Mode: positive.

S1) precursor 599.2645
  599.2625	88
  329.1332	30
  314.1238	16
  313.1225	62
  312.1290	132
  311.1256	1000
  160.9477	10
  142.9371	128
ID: Best ion formula, uncertain: C34H37N4O6+. What was isolated is the M+2 isotope of that ion. Confidence 0.52. Observed at 349 s.

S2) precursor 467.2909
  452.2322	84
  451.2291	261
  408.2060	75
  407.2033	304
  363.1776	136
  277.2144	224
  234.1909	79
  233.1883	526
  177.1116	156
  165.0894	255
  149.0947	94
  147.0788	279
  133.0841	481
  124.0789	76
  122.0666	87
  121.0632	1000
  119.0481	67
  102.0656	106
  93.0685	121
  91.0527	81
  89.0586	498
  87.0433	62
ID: Low-mass fragments fit 93.0685 C7H9+, 89.0586 C4H9O2+, 87.0433 C4H7O2+. Possible markers: 89.0586 (polyethylene glycol unit). No confident formula. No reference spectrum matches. Observed at 394 s.

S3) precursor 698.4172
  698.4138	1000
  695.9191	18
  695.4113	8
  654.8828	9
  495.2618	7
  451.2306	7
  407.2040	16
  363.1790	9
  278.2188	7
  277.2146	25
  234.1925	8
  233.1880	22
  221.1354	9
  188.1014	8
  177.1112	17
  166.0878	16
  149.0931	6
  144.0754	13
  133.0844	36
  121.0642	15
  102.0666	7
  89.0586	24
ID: Low-mass fragments fit 121.0642 C8H9O+, 89.0586 C4H9O2+. Possible markers: 89.0586 (polyethylene glycol unit). No confident formula. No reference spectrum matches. Observed at 391 s.

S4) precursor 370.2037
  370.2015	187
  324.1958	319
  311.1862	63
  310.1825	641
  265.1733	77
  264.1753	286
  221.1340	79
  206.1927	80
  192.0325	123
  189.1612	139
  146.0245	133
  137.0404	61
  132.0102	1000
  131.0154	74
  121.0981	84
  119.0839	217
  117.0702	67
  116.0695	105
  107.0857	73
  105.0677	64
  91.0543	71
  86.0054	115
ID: Best ion formula, uncertain: C19H32NO4S+. Confidence 0.62. Observed at 310 s.
Peak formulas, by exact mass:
- 370.2015 = C19H32NO4S+ (precursor)
- 324.1958 = C18H30NO2S+ loss of CH2O2
- 310.1825 = C17H28NO2S+ loss of C2H4O2
- 264.1753 = C16H26NS+
- 221.1340 = C14H21S+
- 189.1612 = C14H21+
- 146.0245 = C5H8NO2S+
- 137.0404 = C8H9S+
- 132.0102 = C4H6NO2S+
- 131.0154 = C5H7O2S+
- 119.0839 = C9H11+
- 116.0695 = C5H10NO2+
- 107.0857 = C8H11+
- 105.0677 = C8H9+
- 91.0543 = C7H7+
- 86.0054 = C3H4NS+

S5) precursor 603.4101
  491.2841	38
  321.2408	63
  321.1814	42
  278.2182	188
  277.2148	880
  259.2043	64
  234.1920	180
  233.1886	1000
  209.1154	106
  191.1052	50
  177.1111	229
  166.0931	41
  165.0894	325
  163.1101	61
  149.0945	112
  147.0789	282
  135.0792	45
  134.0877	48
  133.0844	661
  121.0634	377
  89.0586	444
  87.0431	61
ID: Tentatively Igepal CA, CC(C)(C)CC(C)(C)c1ccc(OCCOCCOCCOCCOCCOCCOCCOCCOCCO)cc1 (C32H58O10, [M+H]+). Confidence 0.54. Observed at 396 s.
Structure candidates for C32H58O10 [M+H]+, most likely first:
- Igepal CA, CC(C)(C)CC(C)(C)c1ccc(OCCOCCOCCOCCOCCOCCOCCOCCOCCO)cc1, p=54%
- not listed, p=46%
Peak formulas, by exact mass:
- 321.2408 = C20H33O3+
- 321.1814 = C22H25O2+
- 277.2148 = C18H29O2+
- 259.2043 = C18H27O+
- 233.1886 = C16H25O+
- 209.1154 = C12H17O3+
- 191.1052 = C12H15O2+
- 177.1111 = C8H17O4+
- 165.0894 = C10H13O2+
- 163.1101 = C11H15O+
- 149.0945 = C10H13O+
- 147.0789 = C10H11O+
- 135.0792 = C9H11O+
- 133.0844 = C6H13O3+
- 121.0634 = C8H9O+
- 89.0586 = C4H9O2+
- 87.0431 = C4H7O2+

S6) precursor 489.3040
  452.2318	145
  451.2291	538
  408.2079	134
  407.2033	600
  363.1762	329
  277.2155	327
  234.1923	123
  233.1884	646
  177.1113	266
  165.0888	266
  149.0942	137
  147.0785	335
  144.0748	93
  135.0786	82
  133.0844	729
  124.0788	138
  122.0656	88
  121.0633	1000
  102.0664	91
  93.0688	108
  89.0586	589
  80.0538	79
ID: Best ion formula, uncertain: C25H45O9+. This spectrum alone may not be enough to confirm it. Confidence 0.64. Observed at 393 s.
Peak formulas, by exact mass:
- 277.2155 = C18H29O2+
- 233.1884 = C16H25O+
- 177.1113 = C8H17O4+
- 165.0888 = C10H13O2+
- 149.0942 = C10H13O+
- 147.0785 = C10H11O+
- 135.0786 = C9H11O+
- 133.0844 = C6H13O3+
- 121.0633 = C8H9O+
- 93.0688 = C7H9+
- 89.0586 = C4H9O2+

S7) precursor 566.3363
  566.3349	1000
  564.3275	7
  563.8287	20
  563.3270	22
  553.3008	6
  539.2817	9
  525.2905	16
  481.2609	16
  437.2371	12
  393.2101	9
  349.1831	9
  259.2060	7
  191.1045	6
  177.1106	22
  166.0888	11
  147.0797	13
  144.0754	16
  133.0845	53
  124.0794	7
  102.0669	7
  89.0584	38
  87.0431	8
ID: Low-mass fragments fit 89.0584 C4H9O2+, 87.0431 C4H7O2+. Possible markers: 89.0584 (polyethylene glycol unit). No confident formula. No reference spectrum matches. Observed at 370 s.

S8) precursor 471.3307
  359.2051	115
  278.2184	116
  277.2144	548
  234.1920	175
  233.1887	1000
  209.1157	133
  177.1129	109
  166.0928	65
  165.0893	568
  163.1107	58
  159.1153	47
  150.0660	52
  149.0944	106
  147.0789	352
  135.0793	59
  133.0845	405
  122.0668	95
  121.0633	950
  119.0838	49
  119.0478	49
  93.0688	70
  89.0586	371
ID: Tentatively CC(C)(C)CC(C)(C)c1ccc(OCCOCCOCCOCCOCCOCCO)cc1 (C26H46O7, [M+H]+). Likely class: Benzene and substituted derivatives. Confidence 0.64. Observed at 396 s.
Structure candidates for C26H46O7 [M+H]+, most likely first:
- CC(C)(C)CC(C)(C)c1ccc(OCCOCCOCCOCCOCCOCCO)cc1, p=64%
- not listed, p=36%
Peak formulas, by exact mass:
- 359.2051 = C18H31O7+
- 277.2144 = C18H29O2+
- 233.1887 = C16H25O+
- 209.1157 = C12H17O3+
- 165.0893 = C10H13O2+
- 163.1107 = C11H15O+
- 159.1153 = C12H15+
- 149.0944 = C10H13O+
- 147.0789 = C10H11O+
- 135.0793 = C9H11O+
- 121.0633 = C8H9O+
- 119.0838 = C9H11+
- 119.0478 = C8H7O+
- 93.0688 = C7H9+

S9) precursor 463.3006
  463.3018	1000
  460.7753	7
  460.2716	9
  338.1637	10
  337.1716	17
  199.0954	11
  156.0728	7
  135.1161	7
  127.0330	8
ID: Best ion formula, uncertain: C25H44NaO6+. A better scan would help confirm this. Observed at 415 s.

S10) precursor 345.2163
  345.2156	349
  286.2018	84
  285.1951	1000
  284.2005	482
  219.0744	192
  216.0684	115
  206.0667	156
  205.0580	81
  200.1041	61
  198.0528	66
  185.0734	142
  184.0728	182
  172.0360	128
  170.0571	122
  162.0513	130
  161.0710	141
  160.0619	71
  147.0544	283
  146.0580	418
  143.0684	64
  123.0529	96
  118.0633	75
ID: Ion C20H29N2O3+, likely [M+H]+ of C20H28N2O3; structure open. Confidence 0.84. Observed at 318 s.
Peak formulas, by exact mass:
- 345.2156 = C20H29N2O3+ (precursor)
- 285.1951 = C18H25N2O+ loss of C2H4O2
- 219.0744 = C11H11N2O3+
- 206.0667 = C10H10N2O3+•
- 205.0580 = C10H9N2O3+
- 200.1041 = C13H14NO+
- 184.0728 = C12H10NO+
- 170.0571 = C11H8NO+
- 147.0544 = C8H7N2O+
- 146.0580 = C9H8NO+
- 143.0684 = C7H11O3+
- 123.0529 = C6H7N2O+
- 118.0633 = C8H8N+

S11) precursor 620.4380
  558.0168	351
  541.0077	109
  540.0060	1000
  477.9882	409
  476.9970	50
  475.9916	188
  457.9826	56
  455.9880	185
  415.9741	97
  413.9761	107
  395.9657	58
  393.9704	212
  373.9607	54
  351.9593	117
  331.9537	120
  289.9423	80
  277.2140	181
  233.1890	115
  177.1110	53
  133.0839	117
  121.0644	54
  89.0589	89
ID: Composition C32H62NO10+; not identified further. A better scan would help confirm this. Much of the strong signal is not assigned to this ion. Observed at 404 s.

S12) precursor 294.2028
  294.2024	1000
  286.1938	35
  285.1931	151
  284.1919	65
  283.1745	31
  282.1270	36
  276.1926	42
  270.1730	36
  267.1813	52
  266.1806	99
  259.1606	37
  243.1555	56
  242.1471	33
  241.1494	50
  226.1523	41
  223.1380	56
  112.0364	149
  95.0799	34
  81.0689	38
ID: Composition C15H29NNaO3+; not identified further. Observed at 375 s.

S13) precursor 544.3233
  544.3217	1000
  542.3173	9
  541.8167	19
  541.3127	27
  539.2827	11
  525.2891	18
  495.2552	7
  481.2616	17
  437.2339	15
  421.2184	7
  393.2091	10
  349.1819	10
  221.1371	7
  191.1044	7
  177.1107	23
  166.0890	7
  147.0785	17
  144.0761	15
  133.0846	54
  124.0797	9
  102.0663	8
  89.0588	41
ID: Low-mass fragments fit 89.0588 C4H9O2+. Possible markers: 89.0588 (polyethylene glycol unit). No confident formula. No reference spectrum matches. Observed at 370 s.

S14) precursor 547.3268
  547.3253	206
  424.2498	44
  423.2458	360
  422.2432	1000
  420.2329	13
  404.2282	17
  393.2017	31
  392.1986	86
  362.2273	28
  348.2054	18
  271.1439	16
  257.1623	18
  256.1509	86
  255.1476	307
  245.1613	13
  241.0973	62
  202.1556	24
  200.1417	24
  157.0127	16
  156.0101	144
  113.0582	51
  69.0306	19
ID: Ion C32H43N4O4+, likely [M+H]+ of C32H42N4O4; structure open. Confidence 0.78. Observed at 305 s.
Peak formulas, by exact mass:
- 547.3253 = C32H43N4O4+ (precursor)
- 422.2432 = C30H32NO+
- 255.1476 = C16H19N2O+
- 241.0973 = C19H13+
- 113.0582 = C6H9O2+

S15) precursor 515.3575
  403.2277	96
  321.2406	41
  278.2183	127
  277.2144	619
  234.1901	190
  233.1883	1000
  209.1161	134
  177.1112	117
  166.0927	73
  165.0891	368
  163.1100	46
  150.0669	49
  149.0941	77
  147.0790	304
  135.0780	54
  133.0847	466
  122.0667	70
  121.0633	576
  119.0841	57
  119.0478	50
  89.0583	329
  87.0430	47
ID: Tentatively CC(C)(C)CC(C)(C)c1ccc(OCCOCCOCCOCCOCCOCCOCCO)cc1 (C28H50O8, [M+H]+). Confidence 0.65. Observed at 398 s.
Structure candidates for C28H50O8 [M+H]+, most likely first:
- CC(C)(C)CC(C)(C)c1ccc(OCCOCCOCCOCCOCCOCCOCCO)cc1, p=65%
- CCCCCCCCc1ccc(OCCOCCOCCOCCOCCOCCOCCO)cc1, p=3%
- not listed, p=32%
Peak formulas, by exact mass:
- 403.2277 = C20H35O8+
- 321.2406 = C20H33O3+
- 277.2144 = C18H29O2+
- 233.1883 = C16H25O+
- 209.1161 = C12H17O3+
- 165.0891 = C10H13O2+
- 163.1100 = C11H15O+
- 149.0941 = C10H13O+
- 147.0790 = C10H11O+
- 135.0780 = C9H11O+
- 121.0633 = C8H9O+
- 119.0841 = C9H11+
- 119.0478 = C8H7O+
- 87.0430 = C4H7O2+

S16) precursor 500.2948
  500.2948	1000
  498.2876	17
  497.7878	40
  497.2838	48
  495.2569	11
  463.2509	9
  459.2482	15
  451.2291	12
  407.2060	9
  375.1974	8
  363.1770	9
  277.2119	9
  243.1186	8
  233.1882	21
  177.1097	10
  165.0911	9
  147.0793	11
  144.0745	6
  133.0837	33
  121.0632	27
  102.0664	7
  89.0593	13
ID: Low-mass fragments fit 144.0745 C5H10N3O2+, 89.0593 C4H9O2+. Possible markers: 89.0593 (polyethylene glycol unit). No confident formula. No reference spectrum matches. Observed at 392 s.

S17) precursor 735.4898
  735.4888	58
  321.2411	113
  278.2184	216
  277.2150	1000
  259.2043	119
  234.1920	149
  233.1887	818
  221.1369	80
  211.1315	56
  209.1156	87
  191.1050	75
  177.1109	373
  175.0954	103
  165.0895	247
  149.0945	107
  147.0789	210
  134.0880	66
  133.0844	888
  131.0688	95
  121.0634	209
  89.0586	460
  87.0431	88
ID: Tentatively CCCCCCCCc1ccc(OCCOCCOCCOCCOCCOCCOCCOCCOCCOCCOCCOCCO)cc1 or a related isomer (C38H70O13, [M+H]+). Confidence 0.51. Observed at 395 s.
Structure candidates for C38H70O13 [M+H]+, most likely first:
- CC(C)(C)CC(C)(C)c1ccc(OCCOCCOCCOCCOCCOCCOCCOCCOCCOCCOCCOCCO)cc1, p=30%
- CCCCCCCCc1ccc(OCCOCCOCCOCCOCCOCCOCCOCCOCCOCCOCCOCCO)cc1, p=16%
- not listed, p=54%
Peak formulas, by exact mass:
- 735.4888 = C38H71O13+ (precursor)
- 321.2411 = C20H33O3+
- 277.2150 = C18H29O2+
- 259.2043 = C18H27O+
- 233.1887 = C16H25O+
- 221.1369 = C10H21O5+
- 211.1315 = C12H19O3+
- 209.1156 = C12H17O3+
- 191.1050 = C12H15O2+
- 177.1109 = C8H17O4+
- 175.0954 = C8H15O4+
- 165.0895 = C10H13O2+
- 149.0945 = C10H13O+
- 147.0789 = C10H11O+
- 133.0844 = C6H13O3+
- 131.0688 = C6H11O3+
- 121.0634 = C8H9O+
- 89.0586 = C4H9O2+
- 87.0431 = C4H7O2+

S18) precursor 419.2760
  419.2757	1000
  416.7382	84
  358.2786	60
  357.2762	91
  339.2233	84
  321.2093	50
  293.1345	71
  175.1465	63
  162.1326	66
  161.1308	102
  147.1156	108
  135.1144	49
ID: Best ion formula, uncertain: C23H40NaO5+. A better scan would help confirm this. Confidence 0.80. Observed at 416 s.
Peak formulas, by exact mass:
- 419.2757 = C23H40NaO5+ (precursor)
- 293.1345 = C14H22NaO5+
- 175.1465 = C13H19+
- 161.1308 = C12H17+
- 147.1156 = C11H15+
- 135.1144 = C10H15+

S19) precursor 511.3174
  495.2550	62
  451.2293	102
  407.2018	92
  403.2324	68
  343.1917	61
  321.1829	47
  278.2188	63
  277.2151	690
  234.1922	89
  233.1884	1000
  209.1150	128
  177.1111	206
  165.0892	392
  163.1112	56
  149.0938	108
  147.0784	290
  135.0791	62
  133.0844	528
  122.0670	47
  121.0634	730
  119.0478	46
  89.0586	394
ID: Low-mass fragments fit 163.1112 C11H15O+, 89.0586 C4H9O2+. Possible markers: 89.0586 (polyethylene glycol unit). No confident formula. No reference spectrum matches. Observed at 394 s.

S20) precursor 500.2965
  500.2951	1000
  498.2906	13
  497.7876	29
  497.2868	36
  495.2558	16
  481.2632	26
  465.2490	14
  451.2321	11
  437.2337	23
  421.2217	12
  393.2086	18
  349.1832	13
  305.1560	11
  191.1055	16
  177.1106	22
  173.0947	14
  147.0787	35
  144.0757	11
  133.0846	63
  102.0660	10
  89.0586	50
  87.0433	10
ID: Low-mass fragments fit 89.0586 C4H9O2+, 87.0433 C4H7O2+. Possible markers: 89.0586 (polyethylene glycol unit). No confident formula. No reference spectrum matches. Observed at 369 s.

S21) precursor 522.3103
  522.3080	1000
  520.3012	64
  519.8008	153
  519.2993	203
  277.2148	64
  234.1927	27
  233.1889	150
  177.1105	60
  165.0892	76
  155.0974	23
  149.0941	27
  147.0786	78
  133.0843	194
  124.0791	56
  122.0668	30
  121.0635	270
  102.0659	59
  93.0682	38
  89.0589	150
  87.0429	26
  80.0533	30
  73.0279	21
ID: Low-mass fragments fit 89.0589 C4H9O2+, 87.0429 C4H7O2+, 73.0279 C3H5O2+. Possible markers: 89.0589 (polyethylene glycol unit). No confident formula. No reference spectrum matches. Observed at 393 s.

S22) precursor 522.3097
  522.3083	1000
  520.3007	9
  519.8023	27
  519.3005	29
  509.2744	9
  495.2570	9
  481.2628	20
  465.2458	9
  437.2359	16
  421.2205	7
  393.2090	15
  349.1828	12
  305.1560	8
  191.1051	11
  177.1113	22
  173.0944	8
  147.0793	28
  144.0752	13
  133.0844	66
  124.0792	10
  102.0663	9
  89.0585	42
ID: Low-mass fragments fit 89.0585 C4H9O2+. Possible markers: 89.0585 (polyethylene glycol unit). No confident formula. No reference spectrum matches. Observed at 369 s.

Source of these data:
Organism: Homo sapiens
Acquired on: maXis
Preparation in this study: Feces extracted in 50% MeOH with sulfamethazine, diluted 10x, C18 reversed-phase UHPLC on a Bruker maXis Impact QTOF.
Method: C18 RP-UHPLC, Bruker maXis Impact
Clinical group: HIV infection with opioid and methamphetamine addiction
Treatment: no buffer
Material: feces
Extract: 50% methanol
Title: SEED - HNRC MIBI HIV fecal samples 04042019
